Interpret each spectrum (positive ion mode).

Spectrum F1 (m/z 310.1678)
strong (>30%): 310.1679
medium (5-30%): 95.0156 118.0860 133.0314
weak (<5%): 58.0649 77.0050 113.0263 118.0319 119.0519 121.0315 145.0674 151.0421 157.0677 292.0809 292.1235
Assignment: Tentative formulas, best first: C13H28NO5S+ (94% of fragment height). The first would be C13H27NO5S as [M+H]+. Under C13H28NO5S+: peaks explained: 151.0421 C5H11O3S+, 133.0314 C5H9O2S+, 119.0519 C5H11OS+, 118.0860 C5H12NO2+, 95.0156 C2H7O2S+, 58.0649 C3H8N+. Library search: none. Retention time: 1.2 min.

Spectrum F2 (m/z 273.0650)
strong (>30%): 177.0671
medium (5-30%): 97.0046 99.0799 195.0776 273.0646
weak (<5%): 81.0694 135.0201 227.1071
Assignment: Tentative formulas, best first: C8H19O6P2+ (96% of fragment height). The first would be C8H18O6P2 as [M+H]+. Under C8H19O6P2+: peaks explained: 177.0671 C7H14O3P+, 99.0799 C6H11O+, 97.0046 CH6O3P+, 81.0694 C6H9+. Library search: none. Retention time: 2.8 min.

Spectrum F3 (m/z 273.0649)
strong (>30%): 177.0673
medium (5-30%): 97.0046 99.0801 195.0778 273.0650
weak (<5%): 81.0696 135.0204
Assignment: Tentative formulas, best first: C8H19O6P2+ (100% of fragment height); C13H15NaO3P+ (100% of fragment height); C14H15ClNaO2+ (100% of fragment height). The first would be C8H18O6P2 as [M+H]+. Under C8H19O6P2+: peaks explained: 177.0673 C7H14O3P+, 135.0204 C4H8O3P+, 99.0801 C6H11O+, 97.0046 CH6O3P+, 81.0696 C6H9+. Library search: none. Retention time: 0.8 min.

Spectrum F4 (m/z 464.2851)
strong (>30%): 201.1121 [C10H17O4+]
medium (5-30%): 98.0148 108.9966 129.0544 [C6H9O3+] 147.0653 [C6H11O4+] 255.9992 273.1697 [C14H25O5+] 384.9703 401.2162 [C20H33O8+ (C2H9NO lost)]
weak (<5%): 63.9005 151.9958
Assignment: Tentative composition C22H42NO9+. This scan alone may not settle the call. Estimated probability 0.70. Retention time: 12.6 min.

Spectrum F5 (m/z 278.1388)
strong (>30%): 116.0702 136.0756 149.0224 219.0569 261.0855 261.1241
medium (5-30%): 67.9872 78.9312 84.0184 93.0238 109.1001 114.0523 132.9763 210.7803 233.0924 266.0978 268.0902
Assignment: Low-mass fragments fit 136.0756 C8H10NO+, 116.0702 C5H10NO2+. Commonly read as 136.0756 (tyrosine immonium), though other structures fit. Formula: undetermined. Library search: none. Retention time: 1.3 min.

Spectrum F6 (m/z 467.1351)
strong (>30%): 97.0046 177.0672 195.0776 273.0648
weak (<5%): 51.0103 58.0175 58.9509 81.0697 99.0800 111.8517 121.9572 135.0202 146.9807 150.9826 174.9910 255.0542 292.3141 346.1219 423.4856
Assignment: Tentative formulas, best first: C21H24N4NaO5S+ (84% of fragment height). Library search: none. Retention time: 5.6 min.

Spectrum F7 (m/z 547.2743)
strong (>30%): 201.1119 [C10H17O4+]
medium (5-30%): 101.0595 [C5H9O2+] 111.0438 [C6H7O2+] 129.0544 [C6H9O3+] 147.0651 [C6H11O4+] 183.1014 [C10H15O3+] 401.2158 [C20H33O8+]
weak (<5%): 63.9852 68.0953 88.0131 119.0240 121.0203 125.8427 125.8754 126.8545 149.0233 [C8H5O3+] 152.8697 184.0945 243.1643 255.1589 273.1698 335.6914 348.8432 401.3946 483.0931 547.2805
Assignment: Likely formula C26H42O12 ([M+H]+, ion C26H43O12+). Estimated probability 0.83. Retention time: 15.1 min.
Chance of each structure for C26H42O12 [M+H]+: O=C(O)CCCCC(=O)OCCCCOC(=O)CCCCC(=O)OCCCCOC(=O)CCCCC(=O)O (in silico), p=0.16 | something else, p=0.84

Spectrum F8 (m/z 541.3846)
strong (>30%): 266.2111 [C16H28NO2+] 326.2322 [C18H32NO4+] 329.2430 [C17H33N2O4+] 481.3634 [C27H49N2O5+ (C2H4O2 lost)] 499.3745 [C27H51N2O6+ (C2H2O lost)]
medium (5-30%): 84.0805 [C5H10N+] 130.0857 [C6H12NO2+] 214.1792 [C12H24NO2+] 268.2262 [C16H30NO2+] 284.2204 [C16H30NO3+] 311.2321 [C17H31N2O3+] 312.2163 [C17H30NO4+] 325.2492 371.2547
weak (<5%): 71.0649 88.9570 119.0186 170.1533 173.0912 180.8080 200.1631 243.0469 252.0964 281.7242 283.9954 376.7747
Assignment: Likely formula C29H52N2O7 ([M+H]+, ion C29H53N2O7+). Estimated probability 0.75. Retention time: 17.2 min.

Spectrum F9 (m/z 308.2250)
strong (>30%): 308.2249 [C15H34NO3S+ (precursor)]
medium (5-30%): 168.0687 [C5H14NO3S+]
weak (<5%): 123.0107 [C3H7O3S+] 186.2214 [C12H28N+]
Assignment: Likely formula C15H33NO3S ([M+H]+, ion C15H34NO3S+). Estimated probability 0.82. Retention time: 11.5 min.
Chance of each structure for C15H33NO3S [M+H]+: decyl-dimethyl-(3-sulfopropyl)azanium, CCCCCCCCCC[N+](C)(C)CCCS(=O)(=O)[O-], p=0.48 | something else, p=0.52

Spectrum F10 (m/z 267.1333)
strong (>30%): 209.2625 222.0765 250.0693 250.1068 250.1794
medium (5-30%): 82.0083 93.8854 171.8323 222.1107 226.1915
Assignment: Ion formula C13H19N2O4+; adduct and structure open. This scan alone may not settle the call. Much of the strong signal is not assigned to this ion. Retention time: 1.9 min.

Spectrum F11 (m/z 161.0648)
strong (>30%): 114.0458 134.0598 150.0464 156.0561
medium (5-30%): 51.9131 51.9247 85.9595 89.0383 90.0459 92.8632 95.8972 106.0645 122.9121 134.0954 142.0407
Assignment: Formula: undetermined. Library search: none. Retention time: 3.8 min.

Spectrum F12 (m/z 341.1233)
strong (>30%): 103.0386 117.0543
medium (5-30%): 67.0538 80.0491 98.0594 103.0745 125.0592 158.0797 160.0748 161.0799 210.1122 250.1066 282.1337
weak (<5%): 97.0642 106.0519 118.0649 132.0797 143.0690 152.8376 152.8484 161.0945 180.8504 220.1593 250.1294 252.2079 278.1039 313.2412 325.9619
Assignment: Low-mass fragments fit 125.0592 C7H9O2+, 117.0543 C5H9O3+, 103.0386 C4H7O3+, 98.0594 C5H8NO+, 80.0491 C5H6N+, 67.0538 C5H7+. Formula: undetermined. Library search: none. Retention time: 5.4 min.

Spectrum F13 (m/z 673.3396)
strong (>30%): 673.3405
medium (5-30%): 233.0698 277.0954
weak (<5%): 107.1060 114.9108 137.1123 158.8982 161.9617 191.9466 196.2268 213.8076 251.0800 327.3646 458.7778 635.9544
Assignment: Tentative composition C28H58KO15+. This ion alone may not settle the call. Retention time: 7.5 min.

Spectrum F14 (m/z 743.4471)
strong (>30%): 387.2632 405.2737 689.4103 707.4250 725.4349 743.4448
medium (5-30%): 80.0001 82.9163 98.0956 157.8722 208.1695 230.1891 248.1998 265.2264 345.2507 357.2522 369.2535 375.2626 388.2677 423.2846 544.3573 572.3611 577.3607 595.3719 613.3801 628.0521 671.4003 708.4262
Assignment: Neutral losses: H2O to 725.4349, 2 H2O to 707.4250. Tentative formulas, best first: C41H63N2O10+ (93% of fragment height). The first would be C41H62N2O10 as [M+H]+. Under C41H63N2O10+: fragments: 725.4349 C41H61N2O9+, 707.4250 C41H59N2O8+, 595.3719 C35H51N2O6+, 577.3607 C35H49N2O5+, 423.2846 C23H39N2O5+, 405.2737 C23H37N2O4+, 387.2632 C23H35N2O3+, 375.2626 C22H35N2O3+, 369.2535 C23H33N2O2+, 357.2522 C22H33N2O2+, 265.2264 C16H29N2O+, 248.1998 C16H26NO+, 230.1891 C16H24N+, 208.1695 C13H22NO+, 98.0956 C6H12N+. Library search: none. Retention time: 11.8 min.

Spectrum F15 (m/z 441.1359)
strong (>30%): 227.0519 [C8H12NaO6+] 325.0522 [C12H14NaO9+] 441.1357 [C18H26NaO11+ (precursor)]
medium (5-30%): 114.9089 134.9256 324.8919
weak (<5%): 57.0454 67.9468 107.9288
Assignment: Tentative composition C18H26NaO11+. Estimated probability 0.71. Retention time: 9.0 min.

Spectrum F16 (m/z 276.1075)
strong (>30%): 138.0548 [C7H8NO2+] 144.0651 [C6H10NO3+]
medium (5-30%): 98.0595 [C5H8NO+] 126.0544 [C6H8NO2+] 168.0642 [C8H10NO3+] 170.0809 [C8H12NO3+] 186.0774 202.1062 [C9H16NO4+ (C2H2O3 lost)]
weak (<5%): 51.9246 58.9150 65.0055 65.8960 67.0548 84.0437 [C4H6NO+] 86.0685 89.9678 89.9897 98.8878 109.1383 115.9962 127.0387 [C6H7O3+] 128.8374 136.1216 178.9158 202.0856 230.1917 258.2031 259.1115
Assignment: Likely N-Acetylmuramic Acid, CC(=O)NC1C(O)OC(CO)C(O)C1OC(C)C(=O)O (C11H19NO8, [M+H-H2O]+). Estimated probability 0.73. Retention time: 1.5 min.
Chance of each structure: N-Acetylmuramic Acid, CC(=O)NC1C(O)OC(CO)C(O)C1OC(C)C(=O)O as [M+H-H2O]+, p=0.73 | CC(O)=NC1C2OCC(O2)C(O)C1OC(C)C(=O)O as [M+H]+, p=0.13 | something else, p=0.14

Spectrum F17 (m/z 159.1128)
strong (>30%): 72.0805 [C4H10N+ (C3H5NO2 lost)] 102.0546 [C4H8NO2+ (C3H7N lost)] 159.1125 [C7H15N2O2+ (precursor)]
medium (5-30%): 55.9341 88.0754 [C4H10NO+ (C3H5NO lost)] 114.0911 [C6H12NO+ (CH3NO lost)] 117.0652 [C4H9N2O2+ (C3H6 lost)] 125.9610 128.9506 131.0856 135.9454 146.9610 153.9557
weak (<5%): 58.0648 70.0646 [C4H8N+ (C3H7NO2 lost)] 72.0438 85.0277 88.9676 90.9470 91.0536 96.0800 106.9781 107.9498 108.9574 113.9633 123.9446 137.0465 144.0922
Assignment: Tentative composition C7H15N2O2+. Estimated probability 0.77. Retention time: 1.0 min.
Chance of each structure for C7H14N2O2 [M+H]+: 2-amino-4-(prop-2-enylamino)butanoic acid, C=CCNCCC(N)C(=O)O, p=0.10 | something else, p=0.90

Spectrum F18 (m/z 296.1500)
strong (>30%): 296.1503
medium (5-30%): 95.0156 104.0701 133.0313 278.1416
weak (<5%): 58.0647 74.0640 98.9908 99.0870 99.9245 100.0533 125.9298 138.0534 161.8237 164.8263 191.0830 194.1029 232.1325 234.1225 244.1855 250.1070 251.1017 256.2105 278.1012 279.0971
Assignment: Neutral losses: C2H6O to 250.1070, CH2O2 + H2O to 232.1325. Low-mass fragments fit 104.0701 C4H10NO2+, 58.0647 C3H8N+. Formula: undetermined. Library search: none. Retention time: 1.2 min.

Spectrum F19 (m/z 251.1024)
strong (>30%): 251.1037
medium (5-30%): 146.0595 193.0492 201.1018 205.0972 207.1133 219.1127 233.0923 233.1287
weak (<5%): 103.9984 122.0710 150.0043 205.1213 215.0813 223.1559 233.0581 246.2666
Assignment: Neutral losses: H2O to 233.0923, 2 H2O to 215.0813, CO2 to 207.1133, CH2O2 to 205.0972. Low-mass fragments fit 122.0710 C6H8N3+. Formula: undetermined. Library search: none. Retention time: 1.3 min.

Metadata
Source given for the study: environmental samples
Mass spectrometer: Q Exactive
Preparation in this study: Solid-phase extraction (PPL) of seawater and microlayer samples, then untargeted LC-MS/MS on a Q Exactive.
Material: sea surface microlayer
Extract: solid-phase extraction (PPL)
Setting: seaspray mesocosm
Data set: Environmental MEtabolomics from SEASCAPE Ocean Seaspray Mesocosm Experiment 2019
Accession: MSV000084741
